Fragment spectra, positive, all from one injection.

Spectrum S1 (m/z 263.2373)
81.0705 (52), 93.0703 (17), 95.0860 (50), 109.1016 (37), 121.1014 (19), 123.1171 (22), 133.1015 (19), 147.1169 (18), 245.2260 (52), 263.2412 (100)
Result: Candidate ion formulas, none certain: C18H31O+, score 0.95. If C18H31O+: fragment formulas: 245.2260 C18H29+, 147.1169 C11H15+, 133.1015 C10H13+, 123.1171 C9H15+, 121.1014 C9H13+, 109.1016 C8H13+, 95.0860 C7H11+, 93.0703 C7H9+, 81.0705 C6H9+. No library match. Retention time: 320 s.

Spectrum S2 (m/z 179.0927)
95.0608 (21, C5H7N2+ (C3H4N2O lost)), 97.0401 (11, C4H5N2O+ (C4H6N2 lost)), 99.0557 (15, C4H7N2O+ (C4H4N2 lost)), 110.0716 (12, C5H8N3+ (C3H3NO lost)), 136.0869 (9, C7H10N3+ (HNCO lost)), 137.0822 (100, C6H9N4+ (C2H2O lost)), 138.0862 (7), 138.1022 (8), 139.0975 (7), 179.0927 (25, precursor)
Result: C8H11N4O+; most likely C8H10N4O as [M+H]+. No structure assigned. Retention time: 351 s.

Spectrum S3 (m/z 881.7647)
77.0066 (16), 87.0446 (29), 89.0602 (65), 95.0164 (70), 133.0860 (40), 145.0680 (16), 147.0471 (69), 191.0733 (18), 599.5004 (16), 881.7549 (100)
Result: Low-mass fragments fit 89.0602 C4H9O2+, 87.0446 C4H7O2+. Commonly read as 89.0602 (polyethylene glycol unit), though other structures fit. No formula scored well. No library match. Retention time: 346 s.

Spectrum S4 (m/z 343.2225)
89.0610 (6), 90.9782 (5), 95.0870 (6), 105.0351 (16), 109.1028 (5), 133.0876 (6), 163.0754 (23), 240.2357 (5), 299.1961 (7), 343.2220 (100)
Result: No formula scored well. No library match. Retention time: 339 s.

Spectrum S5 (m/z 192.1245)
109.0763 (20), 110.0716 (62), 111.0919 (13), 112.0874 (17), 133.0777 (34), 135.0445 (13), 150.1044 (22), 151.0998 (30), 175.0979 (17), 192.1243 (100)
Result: The ion is C9H14N5+. This scan alone may not settle the call. Retention time: 346 s.

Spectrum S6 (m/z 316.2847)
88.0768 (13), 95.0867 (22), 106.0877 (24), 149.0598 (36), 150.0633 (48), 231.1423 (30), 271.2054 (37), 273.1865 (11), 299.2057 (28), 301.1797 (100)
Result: The ion is C18H38NO3+. This scan alone may not settle the call. Some main peaks are unassigned, so the spectrum may be mixed. Retention time: 317 s.

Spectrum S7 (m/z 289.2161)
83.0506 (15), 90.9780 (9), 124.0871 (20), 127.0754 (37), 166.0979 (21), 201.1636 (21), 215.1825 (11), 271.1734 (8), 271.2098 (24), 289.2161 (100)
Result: The ion is C19H29O2+. Retention time: 307 s.

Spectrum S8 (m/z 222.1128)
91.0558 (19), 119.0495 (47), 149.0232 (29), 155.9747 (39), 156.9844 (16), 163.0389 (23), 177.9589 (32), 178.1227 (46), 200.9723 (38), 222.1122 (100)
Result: Tentative composition C12H16NO3+. Retention time: 307 s.

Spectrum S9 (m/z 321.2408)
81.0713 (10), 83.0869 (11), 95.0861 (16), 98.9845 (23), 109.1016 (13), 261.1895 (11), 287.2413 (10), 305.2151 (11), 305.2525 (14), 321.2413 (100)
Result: Tentative composition C18H34NaO3+. This scan alone may not settle the call. Retention time: 339 s.

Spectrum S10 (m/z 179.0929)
95.0608 (23, C5H7N2+ (C3H4N2O lost)), 97.0401 (8, C4H5N2O+ (C4H6N2 lost)), 99.0557 (12, C4H7N2O+ (C4H4N2 lost)), 110.0715 (9, C5H8N3+ (C3H3NO lost)), 136.0871 (7, C7H10N3+ (HNCO lost)), 137.0822 (100, C6H9N4+ (C2H2O lost)), 138.0862 (9), 138.1019 (5), 139.0977 (6), 179.0927 (22, precursor)
Result: C8H11N4O+; most likely C8H10N4O as [M+H]+. No structure assigned. Retention time: 345 s.

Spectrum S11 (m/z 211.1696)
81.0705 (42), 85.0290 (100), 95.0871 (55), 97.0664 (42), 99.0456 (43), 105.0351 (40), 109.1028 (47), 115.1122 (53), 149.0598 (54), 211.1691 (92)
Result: The ion is C13H23O2+. This scan alone may not settle the call. Retention time: 306 s.

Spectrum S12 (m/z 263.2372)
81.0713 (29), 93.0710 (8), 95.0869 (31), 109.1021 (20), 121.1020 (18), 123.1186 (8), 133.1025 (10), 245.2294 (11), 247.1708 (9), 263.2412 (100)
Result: Low-mass fragments fit 121.1020 C9H13+, 109.1021 C8H13+, 93.0710 C7H9+. No formula scored well. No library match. Retention time: 306 s.

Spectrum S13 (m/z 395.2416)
89.0602 (19, C4H9O2+), 95.0864 (7, C7H11+), 97.1019 (7, C7H13+), 109.1020 (7, C8H13+), 133.0867 (7, C6H13O3+), 195.1240 (7, C8H19O5+), 303.2299 (13, C18H32NaO2+ (C2H4O4 lost)), 349.2345 (36, C19H34NaO4+ (CH2O2 lost)), 350.2401 (8), 395.2415 (100, precursor)
Result: Tentative composition C20H36NaO6+. This scan alone may not settle the call. Retention time: 344 s.

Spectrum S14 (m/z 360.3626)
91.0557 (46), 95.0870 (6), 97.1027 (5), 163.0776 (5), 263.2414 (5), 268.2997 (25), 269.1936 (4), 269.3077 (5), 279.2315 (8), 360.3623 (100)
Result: The ion is C25H46N+. This scan alone may not settle the call. Retention time: 311 s.

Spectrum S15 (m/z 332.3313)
85.0653 (7), 91.0547 (45, C7H7+), 119.0871 (3), 149.0597 (25), 231.1412 (4), 240.2683 (26, C16H34N+ (C7H8 lost)), 241.2754 (5), 287.2000 (6), 289.2209 (4), 332.3308 (100, precursor)
Result: Tentatively dodecyl-[(4-ethylphenyl)methyl]-dimethylazanium, CCCCCCCCCCCC[N+](C)(C)Cc1ccc(CC)cc1 or a related isomer (C23H42N, [M]+). This scan alone may not settle the call. Retention time: 330 s.
Chance of each structure for C23H42N [M]+: dodecyl-[(4-ethylphenyl)methyl]-dimethylazanium, CCCCCCCCCCCC[N+](C)(C)Cc1ccc(CC)cc1, p=0.67; none of these, p=0.33

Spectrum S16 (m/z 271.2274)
81.0705 (52, C6H9+ (C10H22O3 lost)), 83.0862 (42, C6H11+ (C10H20O3 lost)), 90.0554 (31), 95.0860 (100, C7H11+ (C9H20O3 lost)), 97.1016 (37, C7H13+ (C9H18O3 lost)), 109.1015 (69, C8H13+ (C8H18O3 lost)), 111.1173 (27, C8H15+ (C8H16O3 lost)), 123.1170 (38, C9H15+ (C7H16O3 lost)), 135.1170 (28, C10H15+ (C6H16O3 lost)), 271.2278 (44, precursor)
Result: C16H31O3+; most likely C16H30O3 as [M+H]+. No structure assigned. Retention time: 313 s.

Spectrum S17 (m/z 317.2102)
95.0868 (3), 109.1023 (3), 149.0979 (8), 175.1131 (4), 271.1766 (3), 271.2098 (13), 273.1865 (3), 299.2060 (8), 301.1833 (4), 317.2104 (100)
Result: Tentative composition C20H29O3+. This scan alone may not settle the call. Retention time: 310 s.

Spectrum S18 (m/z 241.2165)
81.0705 (38, C6H9+ (C9H20O2 lost)), 83.0861 (25, C6H11+ (C9H18O2 lost)), 93.0706 (15, C7H9+ (C8H20O2 lost)), 95.0860 (57, C7H11+ (C8H18O2 lost)), 97.1016 (18, C7H13+ (C8H16O2 lost)), 109.1015 (47, C8H13+ (C7H16O2 lost)), 121.1028 (14), 123.1168 (22, C9H15+ (C6H14O2 lost)), 149.1328 (17), 241.2162 (100, precursor)
Result: C15H29O2+; most likely C15H28O2 as [M+H]+. No structure assigned. Retention time: 316 s.

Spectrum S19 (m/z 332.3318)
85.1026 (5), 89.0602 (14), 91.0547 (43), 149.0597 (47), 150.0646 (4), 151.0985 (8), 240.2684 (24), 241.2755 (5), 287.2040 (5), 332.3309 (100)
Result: Tentative composition C23H42N+. This scan alone may not settle the call. Retention time: 336 s.

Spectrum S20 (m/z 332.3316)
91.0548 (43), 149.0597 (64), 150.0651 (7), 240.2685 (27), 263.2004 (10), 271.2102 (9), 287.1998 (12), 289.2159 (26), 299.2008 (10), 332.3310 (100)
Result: The ion is C23H42N+. This scan alone may not settle the call. Retention time: 309 s.

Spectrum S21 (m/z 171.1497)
83.0861 (15, C6H11+ (C3H8N2O lost)), 89.0715 (74, C3H9N2O+ (C6H10 lost)), 97.1022 (4, C7H13+ (C2H6N2O lost)), 100.1135 (6), 107.0865 (3, C8H11+ (CH8N2O lost)), 130.0612 (44), 149.9423 (4), 171.1492 (100, precursor)
Result: C9H19N2O+; most likely C9H18N2O as [M+H]+. No structure assigned. Retention time: 318 s.
Chance of each structure for C9H18N2O [M+H]+: 1-Cyclohexyl-3-ethylurea, CCNC(=O)NC1CCCCC1, p=0.12; none of these, p=0.88

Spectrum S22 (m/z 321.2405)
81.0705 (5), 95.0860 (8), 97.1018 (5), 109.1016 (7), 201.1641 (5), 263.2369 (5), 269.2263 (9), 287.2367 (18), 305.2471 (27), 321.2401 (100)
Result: C18H34NaO3+; most likely C18H34O3 as [M+Na]+. No structure assigned. Retention time: 333 s.

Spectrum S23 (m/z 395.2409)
89.0605 (4, C4H9O2+), 133.0871 (2, C6H13O3+), 303.2289 (11), 304.2383 (3), 349.2349 (39, C19H34NaO4+ (CH2O2 lost)), 350.2382 (10), 379.3170 (3), 395.2401 (100, precursor)
Result: Tentative composition C20H36NaO6+. Retention time: 322 s.

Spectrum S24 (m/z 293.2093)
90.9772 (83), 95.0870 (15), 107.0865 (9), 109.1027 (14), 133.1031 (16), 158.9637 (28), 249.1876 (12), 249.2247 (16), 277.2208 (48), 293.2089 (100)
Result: Tentative composition C16H30NaO3+. This ion alone may not settle the call. Some main peaks are unassigned, so the spectrum may be mixed. Retention time: 313 s.

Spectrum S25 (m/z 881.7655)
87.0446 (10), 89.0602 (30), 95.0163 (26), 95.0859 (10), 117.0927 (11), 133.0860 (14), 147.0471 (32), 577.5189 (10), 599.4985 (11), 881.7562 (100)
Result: Low-mass fragments fit 95.0859 C7H11+, 89.0602 C4H9O2+, 87.0446 C4H7O2+. Commonly read as 89.0602 (polyethylene glycol unit), though other structures fit. No formula scored well. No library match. Retention time: 352 s.

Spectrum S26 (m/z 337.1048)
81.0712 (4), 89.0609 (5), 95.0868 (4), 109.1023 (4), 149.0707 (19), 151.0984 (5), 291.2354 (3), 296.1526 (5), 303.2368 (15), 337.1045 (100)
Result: Tentative composition C18H18NaO5+. This scan alone may not settle the call. Retention time: 315 s.

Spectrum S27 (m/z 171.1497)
83.0869 (15), 89.0715 (68, C3H9N2O+ (C6H10 lost)), 93.0710 (3, C7H9+ (C2H10N2O lost)), 100.1135 (6), 109.1026 (5), 125.0975 (5, C8H13O+ (CH6N2 lost)), 130.0612 (40), 148.9789 (6), 171.1492 (100, precursor)
Result: C9H19N2O+; most likely C9H18N2O as [M+H]+. No structure assigned. Retention time: 310 s.
Chance of each structure for C9H18N2O [M+H]+: 1-Cyclohexyl-3-ethylurea, CCNC(=O)NC1CCCCC1, p=0.12; none of these, p=0.88

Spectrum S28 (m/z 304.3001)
91.0547 (45, C7H7+), 92.0590 (5), 123.1186 (5), 212.2371 (24, C14H30N+ (C7H8 lost)), 213.2435 (4), 217.1623 (4), 245.1940 (4), 259.2091 (6), 287.2004 (14), 304.2996 (100, precursor)
Result: Likely Benzododecinium, CCCCCCCCCCCC[N+](C)(C)Cc1ccccc1 or a close isomer (C21H38N, [M]+). Class: Benzene and substituted derivatives. Retention time: 307 s.
Chance of each structure for C21H38N [M]+: Benzododecinium, CCCCCCCCCCCC[N+](C)(C)Cc1ccccc1, p=0.48; none of these, p=0.52

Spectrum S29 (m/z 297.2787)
81.0705 (39, C6H9+), 83.0861 (35, C6H11+), 85.0654 (17, C5H9O+), 95.0860 (62, C7H11+), 97.1016 (42, C7H13+), 109.1015 (47, C8H13+ (C11H24O2 lost)), 123.1169 (32, C9H15+ (C10H22O2 lost)), 256.2633 (100), 257.2668 (23), 297.2784 (98, precursor)
Result: C19H37O2+; most likely C19H36O2 as [M+H]+. No structure assigned. Retention time: 341 s.

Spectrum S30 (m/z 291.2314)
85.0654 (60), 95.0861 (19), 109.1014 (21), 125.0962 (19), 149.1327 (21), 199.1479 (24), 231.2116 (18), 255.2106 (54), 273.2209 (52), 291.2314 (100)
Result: Tentative composition C17H32NaO2+. Retention time: 326 s.

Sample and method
Source given for the study: environmental samples
MS platform: Q-Exactive
Preparation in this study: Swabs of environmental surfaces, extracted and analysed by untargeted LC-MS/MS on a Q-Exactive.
Material: environmental swab
Setting: human habitat
Study: MS Human Habitat Group 2
Keywords: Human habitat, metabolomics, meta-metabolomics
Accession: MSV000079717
